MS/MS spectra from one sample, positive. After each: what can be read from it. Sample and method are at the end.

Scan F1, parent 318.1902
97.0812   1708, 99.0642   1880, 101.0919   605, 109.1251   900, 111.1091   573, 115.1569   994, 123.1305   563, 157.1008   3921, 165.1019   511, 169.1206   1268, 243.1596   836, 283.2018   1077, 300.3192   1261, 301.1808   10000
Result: Ion formula C15H28NO6+; adduct and structure open. This scan alone may not settle the call. Much of the strong signal is not assigned to this ion. Retention 8.2 min.

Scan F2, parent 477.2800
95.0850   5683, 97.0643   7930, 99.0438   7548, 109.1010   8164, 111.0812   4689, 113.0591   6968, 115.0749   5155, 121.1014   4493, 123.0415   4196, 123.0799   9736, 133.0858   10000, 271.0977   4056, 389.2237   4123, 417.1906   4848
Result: Small ions: 133.0858 C6H13O3+, 123.0799 C8H11O+, 115.0749 C6H11O2+, 113.0591 C6H9O2+, 109.1010 C8H13+, 99.0438 C5H7O2+, 97.0643 C6H9O+, 95.0850 C7H11+. Possible markers: 133.0858 (polyethylene glycol unit). Candidate ion formulas, none certain: C22H41N2O9+, score 0.22. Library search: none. Retention 8.3 min.

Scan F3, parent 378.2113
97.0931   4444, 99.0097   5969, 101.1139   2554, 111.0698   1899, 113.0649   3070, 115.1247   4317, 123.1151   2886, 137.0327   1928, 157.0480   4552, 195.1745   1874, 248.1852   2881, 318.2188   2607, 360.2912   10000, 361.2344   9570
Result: No formula scored well. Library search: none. Retention 8.4 min.

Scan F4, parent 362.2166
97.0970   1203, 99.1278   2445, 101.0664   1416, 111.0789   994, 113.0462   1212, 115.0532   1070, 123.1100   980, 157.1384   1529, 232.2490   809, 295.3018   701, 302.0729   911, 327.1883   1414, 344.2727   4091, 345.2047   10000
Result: Ion formula C17H32NO7+; adduct and structure open. This scan alone may not settle the call. Much of the strong signal is not assigned to this ion. Retention 8.4 min.

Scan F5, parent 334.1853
95.0848   3631 C7H11+, 97.0644   10000 C6H9O+, 99.0435   8352 C5H7O2+, 101.0593   8838 C5H9O2+, 109.0647   4484 C7H9O+, 111.0792   3639 C7H11O+, 113.0594   6776 C6H9O2+, 115.0750   7687 C6H11O2+, 121.1008   2739 C9H13+, 123.0798   3333 C8H11O+, 131.0706   5442 C6H11O3+, 169.0857   8745 C9H13O3+, 215.1277   5663 C11H19O4+, 316.2260   3104
Result: Tentative composition C15H28NO7+. The call may need more than this one scan. (p = 0.82). Retention 8.4 min.

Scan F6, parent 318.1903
95.0851   652 C7H11+, 97.0644   4429 C6H9O+, 99.0436   10000 C5H7O2+, 101.0593   1512 C5H9O2+, 109.0646   515 C7H9O+, 111.0439   626 C6H7O2+, 111.0801   548 C7H11O+, 113.0594   1221 C6H9O2+, 115.0750   3552 C6H11O2+, 123.0800   850 C8H11O+, 125.0596   622 C7H9O2+, 137.0962   566 C9H13O+, 141.0907   865 C8H13O2+, 157.0856   4336 C8H13O3+
Result: Likely formula C15H24O6 ([M+NH4]+, ion C15H28NO6+). (p = 0.87). Retention 8.4 min.
Structure candidates for C15H24O6 [M+NH4]+, most likely first: CC=COC1C(C2COC(C)(C)O2)OC2OC(C)(C)OC21: 11%; something else: 89%

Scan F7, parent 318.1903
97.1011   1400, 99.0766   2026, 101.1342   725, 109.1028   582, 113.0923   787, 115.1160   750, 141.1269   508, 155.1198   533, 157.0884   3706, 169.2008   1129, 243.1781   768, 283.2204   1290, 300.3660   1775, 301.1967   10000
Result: Ion formula C15H28NO6+; adduct and structure open. This scan alone may not settle the call. Much of the strong signal is not assigned to this ion. Retention 8.4 min.

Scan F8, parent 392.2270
95.0849   3434 C7H11+, 97.0646   9642 C6H9O+, 99.0436   10000 C5H7O2+, 99.0799   2769 C6H11O+, 101.0592   5071 C5H9O2+, 109.0640   2763 C7H9O+, 109.1011   3712 C8H13+, 113.0594   6621 C6H9O2+, 115.0753   4624 C6H11O2+, 123.0802   3507 C8H11O+, 131.0708   2753 C6H11O3+, 149.0232   5325 C8H5O3+, 157.0845   3174, 169.0856   3739 C9H13O3+
Result: Tentative composition C18H34NO8+. This scan alone may not settle the call. (p = 0.77). Retention 8.5 min.

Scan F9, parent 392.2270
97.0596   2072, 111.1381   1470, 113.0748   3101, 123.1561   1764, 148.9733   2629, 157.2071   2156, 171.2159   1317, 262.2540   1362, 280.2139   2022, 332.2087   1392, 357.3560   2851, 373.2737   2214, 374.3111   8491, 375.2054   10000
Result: Tentative composition C18H34NO8+. This scan alone may not settle the call. Retention 8.5 min.

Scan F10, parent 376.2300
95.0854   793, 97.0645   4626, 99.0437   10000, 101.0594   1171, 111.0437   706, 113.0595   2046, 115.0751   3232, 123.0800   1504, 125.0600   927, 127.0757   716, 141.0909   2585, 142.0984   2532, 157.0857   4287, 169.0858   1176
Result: Candidate ion formulas, none certain: C16H35NNaO7+, score 0.74. The first would be C16H35NO7 as [M+Na]+. Assuming C16H35NNaO7+: peaks explained: 169.0858 C9H13O3+, 157.0857 C8H13O3+, 141.0909 C8H13O2+, 127.0757 C7H11O2+, 125.0600 C7H9O2+, 123.0800 C8H11O+, 115.0751 C6H11O2+, 113.0595 C6H9O2+, 111.0437 C6H7O2+, 101.0594 C5H9O2+, 99.0437 C5H7O2+, 97.0645 C6H9O+, 95.0854 C7H11+. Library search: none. Retention 8.5 min.

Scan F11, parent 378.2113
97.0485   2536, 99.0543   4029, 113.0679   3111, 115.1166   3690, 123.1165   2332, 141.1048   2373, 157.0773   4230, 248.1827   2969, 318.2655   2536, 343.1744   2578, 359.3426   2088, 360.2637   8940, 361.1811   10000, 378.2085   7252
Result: Tentative composition C17H32NO8+. This scan alone may not settle the call. Retention 8.5 min.

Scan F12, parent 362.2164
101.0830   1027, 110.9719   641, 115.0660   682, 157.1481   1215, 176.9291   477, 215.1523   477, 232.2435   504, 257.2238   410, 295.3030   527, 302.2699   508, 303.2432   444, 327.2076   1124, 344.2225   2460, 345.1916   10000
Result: Ion formula C17H32NO7+; adduct and structure open. This scan alone may not settle the call. Retention 8.5 min.

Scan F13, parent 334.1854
95.0851   3397 C7H11+, 97.0644   10000 C6H9O+, 99.0436   8472 C5H7O2+, 101.0592   6210 C5H9O2+, 109.0646   3446 C7H9O+, 111.0799   2692 C7H11O+, 113.0592   5075 C6H9O2+, 115.0752   4617 C6H11O2+, 123.0799   2829 C8H11O+, 131.0702   5220 C6H11O3+, 169.0845   3993 C9H13O3+, 215.1270   6215 C11H19O4+, 241.2723   2909, 316.1874   2575
Result: Tentative composition C15H28NO7+. The call may need more than this one scan. (p = 0.82). Retention 8.5 min.

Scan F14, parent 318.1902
95.0850   544 C7H11+, 97.0643   4036 C6H9O+, 99.0436   10000 C5H7O2+, 101.0594   1460 C5H9O2+, 109.0646   479 C7H9O+, 111.0800   593 C7H11O+, 113.0595   897 C6H9O2+, 115.0750   3562 C6H11O2+, 123.0798   690 C8H11O+, 141.0907   707 C8H13O2+, 145.0490   665 C6H9O4+, 157.0855   4202 C8H13O3+, 169.0852   482 C9H13O3+, 318.1889   501 C15H28NO6+ (precursor)
Result: Likely formula C15H24O6 ([M+NH4]+, ion C15H28NO6+). (p = 0.88). Retention 8.5 min.
Structure candidates for C15H24O6 [M+NH4]+, most likely first: CC=COC1C(C2COC(C)(C)O2)OC2OC(C)(C)OC21: 11%; something else: 89%

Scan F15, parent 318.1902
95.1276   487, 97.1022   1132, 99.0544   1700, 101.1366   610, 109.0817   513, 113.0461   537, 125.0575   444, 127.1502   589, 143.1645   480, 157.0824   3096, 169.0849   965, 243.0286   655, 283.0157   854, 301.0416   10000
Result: Ion formula C15H28NO6+; adduct and structure open. This scan alone may not settle the call. Much of the strong signal is not assigned to this ion. Retention 8.5 min.

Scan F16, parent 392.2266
95.0854   4390 C7H11+, 97.0643   10000 C6H9O+, 99.0436   8581 C5H7O2+, 101.0598   3181 C5H9O2+, 109.1008   6983 C8H13+, 111.0807   4489 C7H11O+, 113.0596   8486 C6H9O2+, 115.0751   5132 C6H11O2+, 123.0802   6635 C8H11O+, 123.1170   3655 C9H15+, 151.1492   3007, 164.1071   3412 C10H14NO+, 374.2196   3300, 374.3011   3529
Result: Tentative composition C18H34NO8+. This scan alone may not settle the call. (p = 0.64). Retention 8.6 min.

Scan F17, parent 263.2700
104.9919   1674, 109.1007   371, 123.0801   462, 123.1165   291, 132.1380   10000 C7H18NO+, 137.0957   352, 203.1062   421, 217.1218   354, 217.1581   328, 221.1173   267, 245.1164   607, 245.1531   923, 245.1897   362, 245.2259   519
Result: Tentative composition C14H35N2O2+. (p = 0.74). Retention 8.6 min.

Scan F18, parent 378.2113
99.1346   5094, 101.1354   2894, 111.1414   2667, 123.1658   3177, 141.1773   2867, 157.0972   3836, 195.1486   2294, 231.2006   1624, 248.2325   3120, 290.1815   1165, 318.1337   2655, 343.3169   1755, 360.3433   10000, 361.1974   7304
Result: Tentative composition C17H32NO8+. This scan alone may not settle the call. Much of the strong signal is not assigned to this ion. Retention 8.7 min.

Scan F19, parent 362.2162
95.0849   1196 C7H11+, 97.0643   7053 C6H9O+, 99.0437   10000 C5H7O2+, 101.0593   3528 C5H9O2+, 109.0645   1167 C7H9O+, 111.0798   2395 C7H11O+, 113.0593   4676 C6H9O2+, 115.0750   2934 C6H11O2+, 123.0807   2416 C8H11O+, 131.0702   2039 C6H11O3+, 132.1381   1700, 141.0904   1118 C8H13O2+, 157.0854   2071 C8H13O3+, 327.7012   923
Result: Likely formula C17H28O7 ([M+NH4]+, ion C17H32NO7+). (p = 0.80). Retention 8.7 min.

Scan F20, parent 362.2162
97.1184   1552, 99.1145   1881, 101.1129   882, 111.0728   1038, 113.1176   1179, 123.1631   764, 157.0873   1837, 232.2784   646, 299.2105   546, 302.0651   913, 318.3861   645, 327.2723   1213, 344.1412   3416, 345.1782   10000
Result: Ion formula C17H32NO7+; adduct and structure open. This scan alone may not settle the call. Retention 8.7 min.

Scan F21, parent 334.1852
95.0847   3764 C7H11+, 97.0643   10000 C6H9O+, 99.0435   9683 C5H7O2+, 101.0590   6548 C5H9O2+, 111.0431   2488 C6H7O2+, 113.0595   6428 C6H9O2+, 115.0748   5149 C6H11O2+, 123.0803   3656 C8H11O+, 131.0694   6644 C6H11O3+, 169.0851   5841 C9H13O3+, 215.1269   8154 C11H19O4+, 241.2704   3125, 316.1922   2683, 324.1965   2321
Result: Tentative composition C15H28NO7+. The call may need more than this one scan. (p = 0.82). Retention 8.7 min.

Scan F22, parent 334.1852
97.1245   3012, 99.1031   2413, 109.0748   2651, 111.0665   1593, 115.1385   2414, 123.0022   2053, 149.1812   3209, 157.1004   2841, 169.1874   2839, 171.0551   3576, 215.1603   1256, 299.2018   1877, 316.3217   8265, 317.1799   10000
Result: Small ions: 111.0665 C4H7N4+. No formula scored well. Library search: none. Retention 8.7 min.

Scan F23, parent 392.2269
95.0846   2271 C7H11+, 97.0643   10000 C6H9O+, 99.0439   8276 C5H7O2+, 101.0594   2688 C5H9O2+, 109.1011   3865 C8H13+, 113.0593   4563 C6H9O2+, 115.0750   5065 C6H11O2+, 121.1017   2344 C9H13+, 125.0591   2680 C7H9O2+, 137.1330   2566 C10H17+, 149.0229   4891 C8H5O3+, 150.0267   2625, 374.2624   2291, 374.2986   2623
Result: Tentative composition C18H34NO8+. This scan alone may not settle the call. (p = 0.79). Retention 8.7 min.

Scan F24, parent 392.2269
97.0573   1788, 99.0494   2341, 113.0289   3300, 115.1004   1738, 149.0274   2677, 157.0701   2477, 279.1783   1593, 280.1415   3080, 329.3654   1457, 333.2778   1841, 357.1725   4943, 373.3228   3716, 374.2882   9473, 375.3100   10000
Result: Tentative composition C18H34NO8+. This scan alone may not settle the call. Much of the strong signal is not assigned to this ion. Retention 8.7 min.

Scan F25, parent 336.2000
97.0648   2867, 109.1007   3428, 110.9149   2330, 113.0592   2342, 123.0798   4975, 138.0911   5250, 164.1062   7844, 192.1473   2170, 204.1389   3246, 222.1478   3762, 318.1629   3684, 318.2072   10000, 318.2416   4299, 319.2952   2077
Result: Small ions: 164.1062 C10H14NO+, 138.0911 C8H12NO+, 123.0798 C8H11O+, 113.0592 C6H9O2+, 109.1007 C8H13+, 97.0648 C6H9O+. No formula scored well. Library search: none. Retention 8.8 min.

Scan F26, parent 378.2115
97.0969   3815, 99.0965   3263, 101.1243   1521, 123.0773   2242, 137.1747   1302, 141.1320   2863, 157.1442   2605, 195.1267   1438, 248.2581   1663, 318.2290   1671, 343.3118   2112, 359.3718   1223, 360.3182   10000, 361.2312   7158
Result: Tentative composition C17H32NO8+. This scan alone may not settle the call. Much of the strong signal is not assigned to this ion. Retention 8.8 min.

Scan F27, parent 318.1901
95.0847   636 C7H11+, 97.0642   4475 C6H9O+, 99.0436   10000 C5H7O2+, 101.0591   1512 C5H9O2+, 109.0643   476 C7H9O+, 113.0591   1223 C6H9O2+, 115.0749   3608 C6H11O2+, 123.0799   641 C8H11O+, 125.0594   516 C7H9O2+, 137.0952   554 C9H13O+, 141.0906   979 C8H13O2+, 145.0489   511 C6H9O4+, 157.0854   4333 C8H13O3+, 169.0854   704 C9H13O3+
Result: Likely formula C15H24O6 ([M+NH4]+, ion C15H28NO6+). (p = 0.87). Retention 8.8 min.
Structure candidates for C15H24O6 [M+NH4]+, most likely first: CC=COC1C(C2COC(C)(C)O2)OC2OC(C)(C)OC21: 11%; something else: 89%

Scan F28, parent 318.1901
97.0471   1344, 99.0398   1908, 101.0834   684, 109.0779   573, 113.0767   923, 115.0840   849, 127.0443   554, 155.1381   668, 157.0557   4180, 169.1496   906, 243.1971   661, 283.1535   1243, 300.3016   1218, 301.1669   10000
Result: Ion formula C15H28NO6+; adduct and structure open. This scan alone may not settle the call. Retention 8.9 min.

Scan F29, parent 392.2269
97.0644   5222 C6H9O+, 99.0438   10000 C5H7O2+, 101.0592   4840 C5H9O2+, 109.0648   2543 C7H9O+, 109.1011   3562 C8H13+, 111.0806   2719 C7H11O+, 113.0595   7343 C6H9O2+, 115.0751   4196 C6H11O2+, 123.0798   4425 C8H11O+, 131.0697   3283 C6H11O3+, 137.0963   2292 C9H13O+, 149.0234   3425 C8H5O3+, 374.2657   2475, 374.3037   2587
Result: Tentative composition C18H34NO8+. (p = 0.64). Retention 8.9 min.

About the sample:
Instrument: LTQ Velos ETD
Study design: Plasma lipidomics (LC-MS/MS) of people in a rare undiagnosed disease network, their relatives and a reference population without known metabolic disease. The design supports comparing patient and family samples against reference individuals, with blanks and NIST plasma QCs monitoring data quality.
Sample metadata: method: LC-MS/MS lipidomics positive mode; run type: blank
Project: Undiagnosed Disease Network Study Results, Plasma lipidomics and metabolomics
